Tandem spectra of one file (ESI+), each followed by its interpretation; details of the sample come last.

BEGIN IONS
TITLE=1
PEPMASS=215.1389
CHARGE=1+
55.0552 4
70.0659 13 C4H8N+
72.0815 55 C4H10N+
116.0708 100 C5H10NO2+
215.1388 15 precursor
END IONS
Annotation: [M+H]+ of C10H18N2O3; probably Valylproline, CC(C)C(N)C(=O)N1CCCC1C(=O)O or a near isomer. RT = 222 s.
Possible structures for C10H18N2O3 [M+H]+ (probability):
  77% Valylproline, CC(C)C(N)C(=O)N1CCCC1C(=O)O
  23% other

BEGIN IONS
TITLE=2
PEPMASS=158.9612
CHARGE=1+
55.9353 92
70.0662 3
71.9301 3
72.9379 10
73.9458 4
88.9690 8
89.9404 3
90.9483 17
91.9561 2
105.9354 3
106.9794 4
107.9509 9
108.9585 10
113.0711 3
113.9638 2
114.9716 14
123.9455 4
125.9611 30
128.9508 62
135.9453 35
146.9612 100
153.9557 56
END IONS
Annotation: Reads as inorganic or metal-containing ion. RT = 222 s

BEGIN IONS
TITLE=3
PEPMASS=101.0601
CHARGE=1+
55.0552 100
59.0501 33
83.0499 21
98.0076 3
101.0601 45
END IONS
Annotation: Neutral losses: H2O to 83.0499, C2H2O to 59.0501, CH2O2 to 55.0552. By mass alone: 83.0499 C5H7O+. Formula: undetermined. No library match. RT = 227 s

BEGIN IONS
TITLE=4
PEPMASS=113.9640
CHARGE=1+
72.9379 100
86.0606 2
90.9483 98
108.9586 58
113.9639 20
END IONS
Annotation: Reads as iron adduct ion (FeC2H4NO+). RT = 231 s

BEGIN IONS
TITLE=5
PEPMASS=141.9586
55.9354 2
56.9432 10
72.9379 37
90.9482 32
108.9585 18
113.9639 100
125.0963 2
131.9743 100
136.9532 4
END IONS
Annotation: Reads as inorganic or metal-containing ion. RT = 235 s

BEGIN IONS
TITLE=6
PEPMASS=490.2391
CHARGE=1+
72.0817 36 C4H10N+
94.0347 6
116.0708 100 C5H10NO2+
134.0174 8
151.9131 6
215.1391 77 C10H19N2O3+
262.8650 7
END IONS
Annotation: Ion formula probably C21H36N3O10+. RT = 238 s

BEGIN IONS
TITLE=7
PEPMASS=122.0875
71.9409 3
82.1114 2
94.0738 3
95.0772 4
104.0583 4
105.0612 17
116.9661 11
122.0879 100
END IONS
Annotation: Neutral losses: NH3 to 105.0612, HCN to 95.0772. Formula: undetermined. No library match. RT = 241 s

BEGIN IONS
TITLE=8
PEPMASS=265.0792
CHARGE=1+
63.0175 4
84.0812 4 C5H10N+
110.0602 7 C6H8NO+
141.0851 4
149.0321 16 C5H6N2NaO2+
158.1709 4
182.0811 100 C9H12NO3+
196.0966 10 C10H14NO3+
265.0789 19 precursor
END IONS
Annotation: [M+Na]+ of C10H14N2O5, probably Thymidine, Cc1cn(C2CC(O)C(CO)O2)c(=O)[nH]c1=O. Likely class: Pyrimidine nucleosides. Another ion of the same compound would help confirm this. RT = 244 s

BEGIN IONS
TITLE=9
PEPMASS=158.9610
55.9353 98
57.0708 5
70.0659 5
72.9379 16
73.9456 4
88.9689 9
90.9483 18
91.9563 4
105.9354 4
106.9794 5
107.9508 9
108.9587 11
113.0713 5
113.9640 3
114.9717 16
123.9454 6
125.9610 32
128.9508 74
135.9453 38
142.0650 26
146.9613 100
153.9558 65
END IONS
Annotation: Reads as inorganic or metal-containing ion. RT = 245 s

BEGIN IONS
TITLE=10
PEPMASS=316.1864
63.9701 6
68.0580 5
70.0659 32 C4H8N+
72.0816 47 C4H10N+
74.0608 8 C3H8NO+
76.9445 7
84.0451 6 C4H6NO+
96.8699 7
116.0708 100 C5H10NO2+
128.1075 15 C7H14NO+
173.1285 29 C8H17N2O2+
199.0889 6
201.1236 20 C9H17N2O3+
215.9918 7
217.1186 13 C9H17N2O4+
END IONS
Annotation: Tentatively Thr-Val-Pro, CC(C)C(NC(=O)C(N)C(C)O)C(=O)N1CCCC1C(=O)O or a related isomer (C14H25N3O5, [M+H]+). Likely class: Carboxylic acids and derivatives. RT = 245 s.
Possible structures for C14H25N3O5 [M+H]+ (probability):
  24% Thr-Val-Pro, CC(C)C(NC(=O)C(N)C(C)O)C(=O)N1CCCC1C(=O)O
  9% Val-Thr-Pro, CC(C)C(N)C(=O)NC(C(=O)N1CCCC1C(=O)O)C(C)O
  67% other

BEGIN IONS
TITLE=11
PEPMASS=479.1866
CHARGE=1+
84.0452 6 C4H6NO+
96.0448 6 C5H6NO+
98.0608 5 C5H8NO+
109.0289 3
126.0550 27 C6H8NO2+
127.0392 2
138.0549 100 C7H8NO2+
144.0655 24 C6H10NO3+
168.0653 24 C8H10NO3+
186.0760 18 C8H12NO4+
204.0865 44 C8H14NO5+
276.1082 2
479.1875 2 precursor
END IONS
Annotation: [M+H-H2O]+ of C19H32N2O13; probably (NAG)(NAM)-None, CC(=O)NC1C(OC2C(CO)OC(O)C(NC(C)=O)C2OC(C)C(=O)O)OC(CO)C(O)C1O or a near isomer. RT = 250 s.
Possible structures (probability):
  48% (NAG)(NAM)-None, CC(=O)NC1C(OC2C(CO)OC(O)C(NC(C)=O)C2OC(C)C(=O)O)OC(CO)C(O)C1O as [M+H-H2O]+
  7% (NAG)(anNAM)-None, CC(=O)NC1C(OC2C3COC(O3)C(NC(C)=O)C2OC(C)C(=O)O)OC(CO)C(O)C1O as [M+H]+
  7% beta-MurNAc-(1->4)-GlcpNAc, CC(=O)NC1C(O)OC(CO)C(OC2OC(CO)C(O)C(OC(C)C(=O)O)C2NC(C)=O)C1O as [M+H-H2O]+
  3% CC(=O)NC1C(OC(=O)C(C)OC2C(O)C(CO)OC(O)C2NC(C)=O)OC(CO)C(O)C1O as [M+H-H2O]+
  35% other

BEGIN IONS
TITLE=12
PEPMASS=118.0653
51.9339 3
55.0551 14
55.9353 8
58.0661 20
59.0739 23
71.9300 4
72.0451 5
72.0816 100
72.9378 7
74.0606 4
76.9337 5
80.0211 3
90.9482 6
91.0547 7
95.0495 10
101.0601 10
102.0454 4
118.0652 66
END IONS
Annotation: The ion is C8H8N+. This scan alone may not settle the call. RT = 250 s

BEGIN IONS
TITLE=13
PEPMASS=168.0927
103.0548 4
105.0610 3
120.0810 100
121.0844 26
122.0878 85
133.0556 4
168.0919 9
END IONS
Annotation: Neutral losses: CH2O2 to 122.0878. Formula: undetermined. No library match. RT = 250 s

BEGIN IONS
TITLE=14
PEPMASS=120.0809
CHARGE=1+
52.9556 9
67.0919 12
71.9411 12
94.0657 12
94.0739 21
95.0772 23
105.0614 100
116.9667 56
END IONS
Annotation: Ion formula probably C8H10N+. This scan alone may not settle the call. Some main peaks are unassigned, so the spectrum may be mixed. RT = 251 s

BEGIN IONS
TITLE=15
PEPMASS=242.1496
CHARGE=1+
83.0611 100 C4H7N2+
86.0971 10 C5H12N+
92.0122 6
129.1022 6 C6H13N2O+
196.1441 31 C10H18N3O+
225.8254 6
242.1496 86 precursor
END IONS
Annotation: Ion C11H20N3O3+, likely [M+H]+ of C11H19N3O3; structure open. RT = 252 s.
Possible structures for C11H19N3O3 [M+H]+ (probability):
  10% CCC(C)C(NC(=O)C1CCC(N)=N1)C(=O)O (in silico)
  9% CC(C)CC(NC(=O)C1CCC(N)=N1)C(=O)O (in silico)
  81% other

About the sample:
Acquired on: Q Exactive
Method: iterative inclusion list acquisition
Material: sewage sludge
Dataset: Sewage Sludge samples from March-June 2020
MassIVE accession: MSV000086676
